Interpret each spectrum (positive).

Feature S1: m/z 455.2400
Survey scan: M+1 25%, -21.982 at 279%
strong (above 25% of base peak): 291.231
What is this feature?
Ranked ion formulas (unconfirmed): C25H36NaO6+ (65% of fragment height). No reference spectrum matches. It comes off at 82.3 min. Energy setting: 35.

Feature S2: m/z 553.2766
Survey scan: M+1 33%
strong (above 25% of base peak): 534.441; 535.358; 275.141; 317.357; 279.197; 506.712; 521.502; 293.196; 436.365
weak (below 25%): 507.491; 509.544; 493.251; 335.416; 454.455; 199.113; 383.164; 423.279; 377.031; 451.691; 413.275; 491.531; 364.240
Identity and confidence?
Best ion formula, uncertain: C30H42NaO8+. Some main peaks are unassigned, so the spectrum may be mixed. It comes off at 80.6 min. Energy setting: 35.

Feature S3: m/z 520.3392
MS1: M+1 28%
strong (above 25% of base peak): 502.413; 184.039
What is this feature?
Best ion formula, uncertain: C26H51NO7P+. Some main peaks are unassigned, so the spectrum may be mixed. It comes off at 82.8 min. Energy setting: 35.

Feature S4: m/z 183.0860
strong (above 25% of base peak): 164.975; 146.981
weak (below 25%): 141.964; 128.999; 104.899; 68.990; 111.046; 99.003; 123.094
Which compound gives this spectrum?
Likely inorganic or metal-containing ion. A better scan would help confirm this. Confidence 0.78. It comes off at 81.2 min. Energy setting: 35.

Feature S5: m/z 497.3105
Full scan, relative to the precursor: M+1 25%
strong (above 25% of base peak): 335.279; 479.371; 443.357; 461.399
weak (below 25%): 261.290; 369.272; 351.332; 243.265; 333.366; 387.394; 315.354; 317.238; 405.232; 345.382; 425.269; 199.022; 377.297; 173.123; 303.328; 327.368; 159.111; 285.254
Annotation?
Best ion formula, uncertain: C27H45O8+. Some main peaks are unassigned, so the spectrum may be mixed. It comes off at 80.5 min. Energy setting: 35.

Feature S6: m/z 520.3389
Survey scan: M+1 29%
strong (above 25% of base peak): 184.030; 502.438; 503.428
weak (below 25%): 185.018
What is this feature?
Best ion formula, uncertain: C26H51NO7P+. Class: Glycerophospholipids. Confidence 0.85. It comes off at 81.8 min. Energy setting: 35.

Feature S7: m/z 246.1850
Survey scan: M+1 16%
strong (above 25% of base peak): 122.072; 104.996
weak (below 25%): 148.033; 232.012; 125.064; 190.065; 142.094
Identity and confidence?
Best ion formula, uncertain: C16H24NO+. It comes off at 82.1 min. Energy setting: 35.

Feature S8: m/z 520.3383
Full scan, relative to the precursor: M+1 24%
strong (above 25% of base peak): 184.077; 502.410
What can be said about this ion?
Best ion formula, uncertain: C26H51NO7P+. A better scan would help confirm this. It comes off at 81.1 min. Energy setting: 35.

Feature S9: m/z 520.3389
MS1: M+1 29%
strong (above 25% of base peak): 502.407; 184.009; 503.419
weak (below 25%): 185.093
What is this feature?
Best ion formula, uncertain: C26H51NO7P+. A better scan would help confirm this. Some main peaks are unassigned, so the spectrum may be mixed. It comes off at 82.9 min. Energy setting: 35.

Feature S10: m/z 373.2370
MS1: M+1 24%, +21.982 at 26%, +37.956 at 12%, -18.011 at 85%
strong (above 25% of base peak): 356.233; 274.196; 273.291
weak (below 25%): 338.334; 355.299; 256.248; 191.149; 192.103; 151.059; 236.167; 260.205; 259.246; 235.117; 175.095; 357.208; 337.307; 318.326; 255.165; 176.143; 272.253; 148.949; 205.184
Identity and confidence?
Best ion formula, uncertain: C23H33O4+. Some main peaks are unassigned, so the spectrum may be mixed. It comes off at 82.8 min. Energy setting: 35.

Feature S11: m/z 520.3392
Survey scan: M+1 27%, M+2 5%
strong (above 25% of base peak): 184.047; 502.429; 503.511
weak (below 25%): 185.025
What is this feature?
Best ion formula, uncertain: C26H51NO7P+. A better scan would help confirm this. Some main peaks are unassigned, so the spectrum may be mixed. It comes off at 81.2 min. Energy setting: 35.

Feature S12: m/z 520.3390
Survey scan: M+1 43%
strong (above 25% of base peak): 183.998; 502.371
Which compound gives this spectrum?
Best ion formula, uncertain: C26H51NO7P+. A better scan would help confirm this. Some main peaks are unassigned, so the spectrum may be mixed. It comes off at 82.2 min. Energy setting: 35.

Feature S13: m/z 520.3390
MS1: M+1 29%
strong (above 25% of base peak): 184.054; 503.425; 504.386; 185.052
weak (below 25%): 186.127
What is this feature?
Best ion formula, uncertain: C26H51NO7P+. A better scan would help confirm this. Some main peaks are unassigned, so the spectrum may be mixed. It comes off at 81.4 min. Energy setting: 35.

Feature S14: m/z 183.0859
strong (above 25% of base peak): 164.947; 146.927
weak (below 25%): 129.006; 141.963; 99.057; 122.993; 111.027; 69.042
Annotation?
Likely inorganic or metal-containing ion. A better scan would help confirm this. Confidence 0.78. It comes off at 81.0 min. Energy setting: 35.

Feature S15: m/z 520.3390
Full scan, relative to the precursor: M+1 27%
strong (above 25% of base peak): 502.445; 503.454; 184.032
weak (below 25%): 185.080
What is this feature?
Best ion formula, uncertain: C26H51NO7P+. A better scan would help confirm this. Some main peaks are unassigned, so the spectrum may be mixed. It comes off at 82.8 min. Energy setting: 35.

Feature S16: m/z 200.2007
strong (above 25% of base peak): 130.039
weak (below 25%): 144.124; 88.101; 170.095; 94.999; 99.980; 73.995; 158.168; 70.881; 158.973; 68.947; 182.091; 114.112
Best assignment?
Best ion formula, uncertain: C12H26NO+. Some main peaks are unassigned, so the spectrum may be mixed. It comes off at 81.2 min. Energy setting: 35.

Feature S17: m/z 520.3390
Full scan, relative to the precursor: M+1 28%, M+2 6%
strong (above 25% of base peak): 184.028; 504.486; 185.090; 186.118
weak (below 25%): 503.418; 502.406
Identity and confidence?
Best ion formula, uncertain: C26H51NO7P+. A better scan would help confirm this. Some main peaks are unassigned, so the spectrum may be mixed. It comes off at 81.3 min. Energy setting: 35.

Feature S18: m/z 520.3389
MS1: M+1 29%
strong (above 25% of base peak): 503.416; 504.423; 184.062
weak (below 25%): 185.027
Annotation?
Best ion formula, uncertain: C26H51NO7P+. A better scan would help confirm this. Some main peaks are unassigned, so the spectrum may be mixed. It comes off at 82.9 min. Energy setting: 35.

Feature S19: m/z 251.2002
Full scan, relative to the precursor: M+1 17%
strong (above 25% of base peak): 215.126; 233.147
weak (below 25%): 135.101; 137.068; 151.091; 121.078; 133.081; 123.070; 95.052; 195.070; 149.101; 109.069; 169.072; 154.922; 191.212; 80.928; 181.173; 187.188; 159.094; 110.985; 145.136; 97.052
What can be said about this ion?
No confident formula. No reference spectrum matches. It comes off at 82.6 min. Energy setting: 35.

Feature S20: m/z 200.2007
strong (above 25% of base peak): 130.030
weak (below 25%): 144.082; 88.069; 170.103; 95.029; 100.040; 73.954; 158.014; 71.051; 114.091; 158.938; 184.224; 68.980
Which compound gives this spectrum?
Best ion formula, uncertain: C12H26NO+. Some main peaks are unassigned, so the spectrum may be mixed. It comes off at 80.7 min. Energy setting: 35.

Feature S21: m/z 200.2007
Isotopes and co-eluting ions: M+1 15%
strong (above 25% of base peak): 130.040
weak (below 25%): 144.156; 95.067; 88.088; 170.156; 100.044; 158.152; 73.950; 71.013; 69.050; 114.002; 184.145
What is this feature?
Best ion formula, uncertain: C12H26NO+. Some main peaks are unassigned, so the spectrum may be mixed. It comes off at 80.8 min. Energy setting: 35.

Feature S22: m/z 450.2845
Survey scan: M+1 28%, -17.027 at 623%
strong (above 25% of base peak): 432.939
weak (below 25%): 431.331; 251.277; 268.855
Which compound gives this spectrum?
Best ion formula, uncertain: C25H40NO6+. Some main peaks are unassigned, so the spectrum may be mixed. It comes off at 82.6 min. Energy setting: 35.

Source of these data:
Listed for the study as a whole: Petroselinum crispum, blank sample
MS platform: LTQ-FT (Thermo Fisher Scientific)
Sample: tissue: shoot; cultivar: Paramount; treatment: cultivation shelf grown; organism: Petroselinum crispum
Project: LC-MS analysis of parsley
